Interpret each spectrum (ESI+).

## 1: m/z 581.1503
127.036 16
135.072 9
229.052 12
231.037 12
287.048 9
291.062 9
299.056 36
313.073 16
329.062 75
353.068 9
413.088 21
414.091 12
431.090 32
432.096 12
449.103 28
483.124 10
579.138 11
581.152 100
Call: Ion formula C26H29O15+; adduct and structure open. Observed at 144 s.

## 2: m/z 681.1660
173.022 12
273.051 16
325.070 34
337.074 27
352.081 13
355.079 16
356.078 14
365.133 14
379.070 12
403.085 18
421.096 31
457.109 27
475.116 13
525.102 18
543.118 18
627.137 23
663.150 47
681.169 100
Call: Ion formula C30H33O18+; adduct and structure open. This scan alone may not settle the call. Observed at 145 s.

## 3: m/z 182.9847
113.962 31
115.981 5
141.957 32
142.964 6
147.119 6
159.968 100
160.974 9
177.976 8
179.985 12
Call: Reads as inorganic or metal-containing ion. Observed at 146 s.

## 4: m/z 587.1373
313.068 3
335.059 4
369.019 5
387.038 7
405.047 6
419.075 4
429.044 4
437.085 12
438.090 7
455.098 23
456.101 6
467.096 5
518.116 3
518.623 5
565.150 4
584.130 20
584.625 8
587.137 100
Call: Likely formula C26H28O14 ([M+Na]+, ion C26H28NaO14+). Observed at 149 s.

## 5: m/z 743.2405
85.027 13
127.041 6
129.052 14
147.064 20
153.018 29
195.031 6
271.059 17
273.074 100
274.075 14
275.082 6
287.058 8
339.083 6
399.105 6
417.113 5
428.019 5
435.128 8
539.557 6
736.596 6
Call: Likely formula C33H42O19 ([M+H]+, ion C33H43O19+). Class: Flavonoids. Observed at 149 s.
Peak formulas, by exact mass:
435.128: C21H23O10+
273.074: C15H13O5+
271.059: C15H11O5+
153.018: C7H5O4+
85.027: C4H5O2+

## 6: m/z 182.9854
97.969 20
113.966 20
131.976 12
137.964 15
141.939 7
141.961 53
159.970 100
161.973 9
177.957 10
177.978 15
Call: Reads as inorganic or metal-containing ion. Observed at 152 s.

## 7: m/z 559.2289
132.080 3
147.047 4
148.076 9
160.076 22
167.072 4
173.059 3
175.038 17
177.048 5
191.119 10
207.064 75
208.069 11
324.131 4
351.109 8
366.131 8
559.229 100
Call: Likely formula C28H34N2O10 ([M+H]+, ion C28H35N2O10+). Observed at 154 s.
Possible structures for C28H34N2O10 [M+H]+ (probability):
CNCCc1c[nH]c2ccc(OC3OC(COC(=O)C=Cc4cc(OC)c(O)c(OC)c4)C(O)C(O)C3O)cc12 (in silico) 0.16
something else 0.84
Peak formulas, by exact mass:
559.229: precursor
366.131: C18H22O8+•
351.109: C20H17NO5+•
207.064: C11H11O4+
191.119: C11H15N2O+
175.038: C10H7O3+
173.059: C11H9O2+
148.076: C9H10NO+
132.080: C9H10N+

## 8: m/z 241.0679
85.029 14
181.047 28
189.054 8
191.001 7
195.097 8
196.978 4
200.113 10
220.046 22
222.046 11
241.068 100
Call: Tentatively triacetin, CC(=O)OCC(COC(C)=O)OC(C)=O (C9H14O6, [M+Na]+). Observed at 159 s.

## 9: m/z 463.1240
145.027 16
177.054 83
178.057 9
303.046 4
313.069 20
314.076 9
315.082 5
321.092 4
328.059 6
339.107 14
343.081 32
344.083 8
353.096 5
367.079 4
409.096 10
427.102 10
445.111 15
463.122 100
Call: Ion formula C22H23O11+; adduct and structure open. This scan alone may not settle the call. Observed at 161 s.
Peak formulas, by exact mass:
463.122: precursor
445.111: C22H21O10+
427.102: C22H19O9+
343.081: C18H15O7+
339.107: C16H19O8+
313.069: C17H13O6+
177.054: C10H9O3+
145.027: C9H5O2+

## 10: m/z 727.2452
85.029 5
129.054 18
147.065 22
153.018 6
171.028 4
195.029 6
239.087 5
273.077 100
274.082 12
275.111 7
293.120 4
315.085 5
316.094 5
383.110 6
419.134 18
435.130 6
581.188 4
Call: Likely formula C33H42O18 ([M+H]+, ion C33H43O18+). Observed at 161 s.

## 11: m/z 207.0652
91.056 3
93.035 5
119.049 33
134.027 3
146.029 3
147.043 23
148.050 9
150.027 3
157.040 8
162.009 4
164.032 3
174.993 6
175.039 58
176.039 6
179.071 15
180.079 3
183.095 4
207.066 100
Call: Losses from the precursor: CO to 179.071, CH4O to 175.039. No confident formula. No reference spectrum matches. Observed at 162 s.

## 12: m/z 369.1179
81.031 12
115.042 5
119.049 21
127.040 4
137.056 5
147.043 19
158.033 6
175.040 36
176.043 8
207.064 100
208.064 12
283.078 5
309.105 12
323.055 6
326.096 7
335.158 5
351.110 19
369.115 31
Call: Likely formula C17H20O9 ([M+H]+, ion C17H21O9+). Class: Cinnamic acids and derivatives. Observed at 162 s.
Peak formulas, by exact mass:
369.115: precursor
207.064: C11H11O4+
147.043: C9H7O2+
119.049: C8H7O+

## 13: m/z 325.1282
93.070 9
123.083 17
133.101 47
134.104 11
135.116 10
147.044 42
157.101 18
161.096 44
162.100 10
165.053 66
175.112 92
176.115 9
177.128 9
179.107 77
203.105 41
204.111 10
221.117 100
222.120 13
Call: Likely formula C16H20O7 ([M+H]+, ion C16H21O7+). Observed at 177 s.
Peak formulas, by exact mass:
221.117: C13H17O3+
179.107: C11H15O2+
177.128: C12H17O+
175.112: C12H15O+
165.053: C9H9O3+
161.096: C11H13O+
157.101: C12H13+
147.044: C9H7O2+
135.116: C10H15+
133.101: C10H13+
93.070: C7H9+

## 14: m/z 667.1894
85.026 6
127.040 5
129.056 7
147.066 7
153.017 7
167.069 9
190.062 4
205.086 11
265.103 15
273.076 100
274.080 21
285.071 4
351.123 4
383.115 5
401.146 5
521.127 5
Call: Tentatively 6''-O-Malonylnaringin, CC1OC(OC2C(Oc3cc(O)c4c(c3)OC(c3ccc(O)cc3)CC4=O)OC(COC(=O)CC(=O)O)C(O)C2O)C(O)C(O)C1O or a related isomer (C30H34O17, [M+H]+). Class: Flavonoids. This scan alone may not settle the call. Observed at 181 s.
Possible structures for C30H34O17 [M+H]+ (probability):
6''-O-Malonylnaringin, CC1OC(OC2C(Oc3cc(O)c4c(c3)OC(c3ccc(O)cc3)CC4=O)OC(COC(=O)CC(=O)O)C(O)C2O)C(O)C(O)C1O 0.67
something else 0.33
Peak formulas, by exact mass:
521.127: C24H25O13+
351.123: C21H19O5+
273.076: C15H13O5+
205.086: C12H13O3+

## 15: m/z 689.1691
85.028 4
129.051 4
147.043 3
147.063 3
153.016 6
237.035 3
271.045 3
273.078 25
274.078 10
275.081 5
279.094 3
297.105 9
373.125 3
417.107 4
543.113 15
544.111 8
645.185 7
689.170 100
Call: Tentative composition C30H34NaO17+. This scan alone may not settle the call. Observed at 183 s.

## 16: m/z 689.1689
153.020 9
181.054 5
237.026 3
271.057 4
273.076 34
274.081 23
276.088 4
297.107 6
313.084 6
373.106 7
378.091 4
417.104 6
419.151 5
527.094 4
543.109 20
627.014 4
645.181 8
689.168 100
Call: Tentatively 6''-O-Malonylnaringin, CC1OC(OC2C(Oc3cc(O)c4c(c3)OC(c3ccc(O)cc3)CC4=O)OC(COC(=O)CC(=O)O)C(O)C2O)C(O)C(O)C1O or a related isomer (C30H34O17, [M+Na]+). Observed at 184 s.
Possible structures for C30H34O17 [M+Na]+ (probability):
6''-O-Malonylnaringin, CC1OC(OC2C(Oc3cc(O)c4c(c3)OC(c3ccc(O)cc3)CC4=O)OC(COC(=O)CC(=O)O)C(O)C2O)C(O)C(O)C1O 0.65
something else 0.35
Peak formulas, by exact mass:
689.168: precursor
645.181: C29H34NaO15+
543.109: C24H24NaO13+
417.104: C17H21O12+
378.091: C16H19NaO9+•
373.106: C23H17O5+
313.084: C19H14NaO3+
274.081: C13H15NaO5+•
273.076: C15H13O5+
271.057: C13H12NaO5+

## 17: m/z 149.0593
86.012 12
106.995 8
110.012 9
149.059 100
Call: Tentative composition C9H9O2+. This scan alone may not settle the call. Observed at 184 s.

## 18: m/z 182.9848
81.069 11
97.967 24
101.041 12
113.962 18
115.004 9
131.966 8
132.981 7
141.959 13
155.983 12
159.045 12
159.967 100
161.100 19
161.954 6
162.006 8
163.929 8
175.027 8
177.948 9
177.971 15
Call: Reads as inorganic or metal-containing ion. Observed at 186 s.

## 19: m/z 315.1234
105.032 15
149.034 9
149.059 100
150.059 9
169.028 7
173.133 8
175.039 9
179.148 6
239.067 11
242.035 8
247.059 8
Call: Tentatively Diethylene glycol dibenzoate, O=C(OCCOCCOC(=O)c1ccccc1)c1ccccc1 (C18H18O5, [M+H]+). This scan alone may not settle the call. Observed at 187 s.
Possible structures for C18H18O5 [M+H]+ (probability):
Diethylene glycol dibenzoate, O=C(OCCOCCOC(=O)c1ccccc1)c1ccccc1 0.52
something else 0.48
Peak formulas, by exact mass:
247.059: C13H11O5+
175.039: C10H7O3+
149.059: C9H9O2+
105.032: C7H5O+

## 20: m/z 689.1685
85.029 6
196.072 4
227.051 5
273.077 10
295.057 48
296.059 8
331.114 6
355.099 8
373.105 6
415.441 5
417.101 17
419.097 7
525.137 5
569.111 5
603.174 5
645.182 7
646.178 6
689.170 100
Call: Tentatively 6''-O-Malonylnaringin, CC1OC(OC2C(Oc3cc(O)c4c(c3)OC(c3ccc(O)cc3)CC4=O)OC(COC(=O)CC(=O)O)C(O)C2O)C(O)C(O)C1O or a related isomer (C30H34O17, [M+Na]+). Observed at 192 s.
Possible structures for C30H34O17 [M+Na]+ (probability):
6''-O-Malonylnaringin, CC1OC(OC2C(Oc3cc(O)c4c(c3)OC(c3ccc(O)cc3)CC4=O)OC(COC(=O)CC(=O)O)C(O)C2O)C(O)C(O)C1O 0.65
something else 0.35
Peak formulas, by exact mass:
689.170: precursor
419.097: C20H19O10+
355.099: C14H20NaO9+
331.114: C16H20NaO6+
295.057: C15H12NaO5+
85.029: C4H5O2+

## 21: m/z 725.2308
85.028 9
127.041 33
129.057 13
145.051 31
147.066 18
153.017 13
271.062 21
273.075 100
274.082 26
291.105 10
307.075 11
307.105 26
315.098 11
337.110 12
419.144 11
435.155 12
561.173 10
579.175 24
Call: Tentatively Melitidin, CC1OC(OC2C(Oc3cc(O)c4c(c3)OC(c3ccc(O)cc3)CC4=O)OC(COC(=O)CC(C)(O)CC(=O)O)C(O)C2O)C(O)C(O)C1O or a related isomer (C33H40O18, [M+H]+). Observed at 193 s.

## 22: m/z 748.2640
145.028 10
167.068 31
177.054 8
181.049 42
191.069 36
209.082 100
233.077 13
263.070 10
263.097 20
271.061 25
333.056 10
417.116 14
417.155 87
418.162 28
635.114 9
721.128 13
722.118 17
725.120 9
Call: Tentative composition C32H46NO19+. Observed at 193 s.
Peak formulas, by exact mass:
417.155: C22H25O8+
417.116: C21H21O9+
263.070: C17H11O3+
209.082: C14H11NO+•
191.069: C11H11O3+
181.049: C9H9O4+
177.054: C10H9O3+
145.028: C9H5O2+

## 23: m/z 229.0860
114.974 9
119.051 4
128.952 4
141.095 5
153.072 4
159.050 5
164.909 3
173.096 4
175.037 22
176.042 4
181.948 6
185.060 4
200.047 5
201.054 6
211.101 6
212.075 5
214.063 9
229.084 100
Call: Ion formula C14H13O3+; adduct and structure open. Observed at 194 s.

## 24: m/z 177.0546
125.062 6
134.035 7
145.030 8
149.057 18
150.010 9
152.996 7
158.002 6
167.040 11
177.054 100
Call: Tentative composition C10H9O3+. Observed at 195 s.

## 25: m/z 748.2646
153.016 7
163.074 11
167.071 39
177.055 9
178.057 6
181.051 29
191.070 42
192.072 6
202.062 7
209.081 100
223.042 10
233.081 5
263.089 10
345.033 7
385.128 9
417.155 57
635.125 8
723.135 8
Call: Tentative composition C32H46NO19+. This scan alone may not settle the call. Observed at 196 s.
Peak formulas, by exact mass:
417.155: C22H25O8+
385.128: C21H21O7+
233.081: C13H13O4+
209.081: C11H13O4+
191.070: C11H11O3+
177.055: C10H9O3+
167.071: C9H11O3+
163.074: C10H11O2+

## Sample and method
Species: Citrus sinensis
Acquired on: maXis 4G
Preparation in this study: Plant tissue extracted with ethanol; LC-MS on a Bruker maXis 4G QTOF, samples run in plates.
Material: Leaf
Strain: Ruby Red
Hlb disease rating: 3
Genotype: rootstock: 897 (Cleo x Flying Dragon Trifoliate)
Health: Sick
Project: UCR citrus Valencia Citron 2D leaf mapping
